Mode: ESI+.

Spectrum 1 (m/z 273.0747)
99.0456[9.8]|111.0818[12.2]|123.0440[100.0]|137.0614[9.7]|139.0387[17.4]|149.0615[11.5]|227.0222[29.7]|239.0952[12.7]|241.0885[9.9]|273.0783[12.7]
Low-mass fragments fit 139.0387 C7H7O3+, 123.0440 C7H7O2+. No formula scored well. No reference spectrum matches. RT = 1.5 min

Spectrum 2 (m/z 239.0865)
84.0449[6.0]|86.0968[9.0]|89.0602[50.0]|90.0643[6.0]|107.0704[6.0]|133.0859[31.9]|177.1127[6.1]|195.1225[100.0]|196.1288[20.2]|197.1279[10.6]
Low-mass fragments fit 107.0704 C4H11O3+, 86.0968 C5H12N+, 84.0449 C4H6NO+. No formula scored well. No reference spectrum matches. RT = 0.6 min

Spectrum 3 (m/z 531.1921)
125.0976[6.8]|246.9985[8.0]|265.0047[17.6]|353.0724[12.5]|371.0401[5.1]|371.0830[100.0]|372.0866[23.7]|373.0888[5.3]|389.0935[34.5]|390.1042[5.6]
Formula candidates: C21H31N4O12+, score 0.09. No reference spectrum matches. RT = 1.0 min

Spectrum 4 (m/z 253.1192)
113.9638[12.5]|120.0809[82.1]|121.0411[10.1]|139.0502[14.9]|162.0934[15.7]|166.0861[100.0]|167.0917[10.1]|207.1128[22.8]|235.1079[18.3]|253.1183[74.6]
[M+H]+ of C12H16N2O4; probably Ser-phe, NC(CO)C(=O)NC(Cc1ccccc1)C(=O)O or a near isomer. Likely class: Carboxylic acids and derivatives. Confidence 0.84. RT = 0.6 min.
Assigned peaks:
m/z 120.0809 C8H10N+ (loss of C4H7NO4)
m/z 139.0502 C6H7N2O2+ (loss of C6H10O2)
m/z 166.0861 C9H12NO2+ (loss of C3H5NO2)
m/z 207.1128 C11H15N2O2+ (loss of CH2O2)
m/z 235.1079 C12H15N2O3+ (loss of H2O)
m/z 253.1183 C12H17N2O4+ precursor
Structure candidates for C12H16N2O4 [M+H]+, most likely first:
Ser-phe, NC(CO)C(=O)NC(Cc1ccccc1)C(=O)O 84%
something else 16%

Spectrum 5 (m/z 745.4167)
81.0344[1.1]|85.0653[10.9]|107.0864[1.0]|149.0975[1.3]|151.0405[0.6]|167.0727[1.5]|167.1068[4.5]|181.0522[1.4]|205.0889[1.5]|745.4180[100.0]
Likely HO-PEG16-OH, OCCOCCOCCOCCOCCOCCOCCOCCOCCOCCOCCOCCOCCOCCOCCOCCO (C32H66O17, [M+Na]+). Likely class: Organooxygen compounds. This ion alone may not settle the call. Confidence 0.77. RT = 2.7 min.
Assigned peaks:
m/z 81.0344 C5H5O+
m/z 85.0653 C5H9O+
m/z 107.0864 C8H11+
m/z 167.1068 C10H15O2+
m/z 745.4180 C32H66NaO17+ precursor

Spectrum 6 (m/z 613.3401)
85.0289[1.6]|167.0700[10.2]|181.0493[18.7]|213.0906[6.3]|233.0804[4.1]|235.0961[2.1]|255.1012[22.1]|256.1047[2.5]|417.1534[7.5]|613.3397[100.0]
Likely HO-PEG13-OH, OCCOCCOCCOCCOCCOCCOCCOCCOCCOCCOCCOCCOCCO (C26H54O14, [M+Na]+). Likely class: Organooxygen compounds. This ion alone may not settle the call. Confidence 0.90. RT = 2.5 min.
Assigned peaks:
m/z 85.0289 C4H5O2+
m/z 167.0700 C9H11O3+
m/z 181.0493 C9H9O4+
m/z 213.0906 C14H13O2+
m/z 233.0804 C13H13O4+
m/z 235.0961 C13H15O4+
m/z 255.1012 C16H15O3+
m/z 613.3397 C26H54NaO14+ precursor

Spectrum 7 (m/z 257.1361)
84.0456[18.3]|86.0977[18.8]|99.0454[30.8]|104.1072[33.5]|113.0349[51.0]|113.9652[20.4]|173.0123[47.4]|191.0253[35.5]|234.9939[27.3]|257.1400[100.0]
Low-mass fragments fit 104.1072 C5H14NO+. No formula scored well. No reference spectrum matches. RT = 0.5 min

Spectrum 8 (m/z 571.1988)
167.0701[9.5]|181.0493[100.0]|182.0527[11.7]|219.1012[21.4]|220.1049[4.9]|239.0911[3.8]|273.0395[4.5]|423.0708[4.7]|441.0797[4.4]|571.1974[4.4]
Ion C26H35O14+, likely [M+H]+ of C26H34O14; structure open. Confidence 0.87. RT = 2.2 min.
Assigned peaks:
m/z 167.0701 C9H11O3+
m/z 181.0493 C9H9O4+
m/z 219.1012 C13H15O3+
m/z 273.0395 C14H9O6+
m/z 571.1974 C26H35O14+ precursor

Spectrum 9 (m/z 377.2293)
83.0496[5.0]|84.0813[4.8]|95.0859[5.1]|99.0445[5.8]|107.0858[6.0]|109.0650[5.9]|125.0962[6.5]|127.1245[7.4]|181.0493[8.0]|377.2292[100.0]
Low-mass fragments fit 109.0650 C7H9O+, 107.0858 C8H11+, 99.0445 C5H7O2+, 95.0859 C7H11+, 84.0813 C5H10N+, 83.0496 C5H7O+. No formula scored well. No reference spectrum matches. RT = 3.2 min

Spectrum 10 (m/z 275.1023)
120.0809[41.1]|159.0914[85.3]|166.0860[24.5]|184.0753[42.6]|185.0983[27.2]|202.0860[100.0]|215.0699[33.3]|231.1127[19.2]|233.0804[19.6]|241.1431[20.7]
Mass differences fit CO2 to 231.1127. Formula candidates: C14H15N2O4+, score 0.85. If right, neutral C14H14N2O4, [M+H]+. If C14H15N2O4+: assigned ions: 233.0804 C13H13O4+, 231.1127 C13H15N2O2+, 215.0699 C13H11O3+, 202.0860 C12H12NO2+, 184.0753 C12H10NO+, 166.0860 C9H12NO2+, 159.0914 C10H11N2+, 120.0809 C8H10N+. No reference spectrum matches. RT = 2.2 min

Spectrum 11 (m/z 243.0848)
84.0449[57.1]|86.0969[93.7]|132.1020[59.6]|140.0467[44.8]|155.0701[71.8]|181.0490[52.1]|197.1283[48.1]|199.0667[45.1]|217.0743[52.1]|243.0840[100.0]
Low-mass fragments fit 155.0701 C8H11O3+, 84.0449 C4H6NO+. No formula scored well. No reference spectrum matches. RT = 0.7 min

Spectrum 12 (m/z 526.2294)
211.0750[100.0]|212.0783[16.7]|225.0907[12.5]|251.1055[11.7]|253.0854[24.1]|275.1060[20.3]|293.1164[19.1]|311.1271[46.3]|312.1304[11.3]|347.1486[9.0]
Ion C25H36NO11+, likely [M+NH4]+ of C25H32O11; structure open. A better scan would help confirm this. Confidence 0.89. RT = 2.0 min.
Assigned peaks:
m/z 211.0750 C14H11O2+
m/z 225.0907 C15H13O2+
m/z 251.1055 C17H15O2+
m/z 253.0854 C16H13O3+
m/z 275.1060 C19H15O2+
m/z 347.1486 C19H23O6+ (loss of C6H13NO5)

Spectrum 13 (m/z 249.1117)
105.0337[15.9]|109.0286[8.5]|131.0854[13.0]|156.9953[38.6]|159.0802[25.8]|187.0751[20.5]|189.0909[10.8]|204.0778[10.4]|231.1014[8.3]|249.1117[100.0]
Ion formula C14H17O4+; adduct and structure open. Confidence 1.00. RT = 2.9 min.
Assigned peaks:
m/z 105.0337 C7H5O+ (loss of C7H12O3)
m/z 109.0286 C6H5O2+ (loss of C8H12O2)
m/z 131.0854 C10H11+ (loss of C4H6O4)
m/z 159.0802 C11H11O+ (loss of C3H6O3)
m/z 187.0751 C12H11O2+ (loss of C2H6O2)
m/z 189.0909 C12H13O2+ (loss of C2H4O2)
m/z 204.0778 C12H12O3+•
m/z 231.1014 C14H15O3+ (loss of H2O)
m/z 249.1117 C14H17O4+ precursor

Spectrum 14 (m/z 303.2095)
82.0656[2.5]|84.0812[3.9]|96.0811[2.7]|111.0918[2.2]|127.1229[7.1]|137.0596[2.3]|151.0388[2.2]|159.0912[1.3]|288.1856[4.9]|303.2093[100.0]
Low-mass fragments fit 127.1229 C7H15N2+, 111.0918 C6H11N2+, 96.0811 C6H10N+, 84.0812 C5H10N+, 82.0656 C5H8N+. Formula candidates: C15H31N2O2S+, score 0.14. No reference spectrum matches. RT = 1.9 min

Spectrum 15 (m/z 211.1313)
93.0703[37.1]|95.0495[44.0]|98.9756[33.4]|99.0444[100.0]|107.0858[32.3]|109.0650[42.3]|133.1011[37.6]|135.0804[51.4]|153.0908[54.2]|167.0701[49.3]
Low-mass fragments fit 135.0804 C9H11O+, 133.1011 C10H13+, 109.0650 C7H9O+, 107.0858 C8H11+, 99.0444 C5H7O2+, 95.0495 C6H7O+. No formula scored well. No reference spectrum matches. RT = 2.0 min

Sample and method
Organism: Homo sapiens
Mass spectrometer: Q Exactive
Preparation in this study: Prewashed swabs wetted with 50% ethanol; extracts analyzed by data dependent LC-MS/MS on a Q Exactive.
Material: skin and surface swab
Extract: 50% ethanol swab
Study: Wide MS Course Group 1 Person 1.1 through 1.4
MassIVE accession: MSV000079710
